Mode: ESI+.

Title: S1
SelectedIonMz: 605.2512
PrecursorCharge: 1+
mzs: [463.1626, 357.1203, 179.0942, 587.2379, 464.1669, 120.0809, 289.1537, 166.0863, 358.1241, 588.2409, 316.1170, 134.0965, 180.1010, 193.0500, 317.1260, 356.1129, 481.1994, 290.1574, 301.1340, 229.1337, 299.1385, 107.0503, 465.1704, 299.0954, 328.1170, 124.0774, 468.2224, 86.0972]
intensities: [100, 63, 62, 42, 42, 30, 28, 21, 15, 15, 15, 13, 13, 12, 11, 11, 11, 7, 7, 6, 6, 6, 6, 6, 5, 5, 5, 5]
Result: Losses from the precursor: H2O to 587.2379. By mass alone: 134.0965 C9H12N+, 120.0809 C8H10N+, 107.0503 C7H7O+. Ranked ion formulas (unconfirmed): C33H37N2O9+, score 0.26. Elutes at 4.4 min.

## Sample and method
Sample origin: Mus musculus
Acquired on: Q-Exactive
Preparation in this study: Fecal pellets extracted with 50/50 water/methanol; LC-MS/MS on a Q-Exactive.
Setting: In chamber
Material: feces
Medium: high-fat diet
Latitude and longitude as deposited: 32.84 N, 117.26 W
Genotype: LDLR knockout
Time: collection 10
Dose: 6 weeks
Treatment: intermittent hypoxia (IHH)
Extract: 50/50 water/methanol
Cage: 6
Title: Mouse Fecal Metabolites
Keywords: Mouse, Fecal, Feces
MassIVE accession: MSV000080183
